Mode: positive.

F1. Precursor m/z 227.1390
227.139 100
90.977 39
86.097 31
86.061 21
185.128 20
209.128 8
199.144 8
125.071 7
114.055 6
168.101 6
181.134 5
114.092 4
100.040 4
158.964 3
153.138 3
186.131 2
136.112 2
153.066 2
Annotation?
Composition C11H19N2O3+; not identified further. Class: Carboxylic acids and derivatives. Retention 410 s.
Peak formulas, by exact mass: 227.139: precursor; 209.128: C11H17N2O2+; 199.144: C10H19N2O2+; 185.128: C9H17N2O2+; 181.134: C10H17N2O+; 168.101: C9H14NO2+; 153.138: C9H17N2+; 153.066: C7H9N2O2+; 136.112: C9H14N+; 125.071: C6H9N2O+; 114.092: C6H12NO+; 114.055: C5H8NO2+; 100.040: C4H6NO2+; 86.097: C5H12N+; 86.061: C4H8NO+

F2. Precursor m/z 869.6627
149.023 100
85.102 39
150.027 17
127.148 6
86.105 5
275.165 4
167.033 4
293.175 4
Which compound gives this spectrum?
Fragments with one fitting formula: 127.148 C9H19+, 85.102 C6H13+. No formula scored well. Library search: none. Retention 513 s.

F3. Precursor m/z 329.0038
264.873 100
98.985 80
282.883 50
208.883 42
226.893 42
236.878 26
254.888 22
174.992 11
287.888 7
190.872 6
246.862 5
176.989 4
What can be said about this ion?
Reads as inorganic or metal-containing ion. Retention 564 s.

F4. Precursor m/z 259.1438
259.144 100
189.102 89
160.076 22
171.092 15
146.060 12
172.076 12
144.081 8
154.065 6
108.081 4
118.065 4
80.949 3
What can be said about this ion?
C15H19N2O2+; most likely C15H18N2O2 as [M+H]+. No structure assigned. Retention 432 s.
Peak formulas, by exact mass: 259.144: precursor; 189.102: C11H13N2O+; 172.076: C11H10NO+; 171.092: C11H11N2+; 160.076: C10H10NO+; 154.065: C11H8N+; 146.060: C9H8NO+; 144.081: C10H10N+; 118.065: C8H8N+; 108.081: C7H10N+
Possible structures for C15H18N2O2 [M+H]+ (probability): CC(C)C(=O)N1CCC2(C1)C(=O)Nc1ccccc12 0.05; CC(C)C(=O)N1CCN2C(=O)c3ccccc3C2C1 0.05; 1'-butanoylspiro[1H-indole-3,3'-pyrrolidine]-2-one, CCCC(=O)N1CCC2(C1)C(=O)Nc1ccccc12 0.04; something else 0.86

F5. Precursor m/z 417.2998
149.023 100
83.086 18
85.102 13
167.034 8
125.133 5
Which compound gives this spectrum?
C26H41O4+; most likely C26H40O4 as [M+H]+. No structure assigned. Retention 475 s.
Peak formulas, by exact mass: 167.034: C8H7O4+; 149.023: C8H5O3+; 125.133: C9H17+; 85.102: C6H13+; 83.086: C6H11+
Possible structures for C26H40O4 [M+H]+ (probability): CCCCCC=CCCOC(=O)c1ccccc1C(=O)OCCCCCCCCC (in silico) 0.13; something else 0.87

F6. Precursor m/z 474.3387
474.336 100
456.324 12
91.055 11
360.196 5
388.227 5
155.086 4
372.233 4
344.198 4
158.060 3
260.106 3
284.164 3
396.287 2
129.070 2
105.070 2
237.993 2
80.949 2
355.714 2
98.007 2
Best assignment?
Formula candidates: C32H44NO2+ 0.89. Assuming C32H44NO2+: fragment formulas: 456.324 C32H42NO+, 396.287 C26H38NO2+, 388.227 C26H30NO2+, 372.233 C26H30NO+, 360.196 C24H26NO2+, 344.198 C24H26NO+, 284.164 C18H22NO2+, 260.106 C18H14NO+, 158.060 C10H8NO+, 155.086 C12H11+, 129.070 C10H9+, 105.070 C8H9+, 91.055 C7H7+. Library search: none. Retention 448 s.

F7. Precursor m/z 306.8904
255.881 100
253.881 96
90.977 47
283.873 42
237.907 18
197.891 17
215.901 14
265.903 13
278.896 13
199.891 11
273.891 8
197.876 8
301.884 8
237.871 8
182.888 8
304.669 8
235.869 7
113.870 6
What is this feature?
Reads as inorganic or metal-containing ion. Retention 590 s.

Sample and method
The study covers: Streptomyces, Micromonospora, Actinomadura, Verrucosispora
Mass spectrometer: Q Exactive
Preparation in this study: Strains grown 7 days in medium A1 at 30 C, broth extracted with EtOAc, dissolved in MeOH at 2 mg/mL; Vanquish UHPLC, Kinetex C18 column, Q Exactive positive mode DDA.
Medium: medium A1
Extract: ethyl acetate
Strain: PTE-026
Method: Q Exactive, C18, positive mode
Time: 7 days
Material: bacterial culture crude extract
Title: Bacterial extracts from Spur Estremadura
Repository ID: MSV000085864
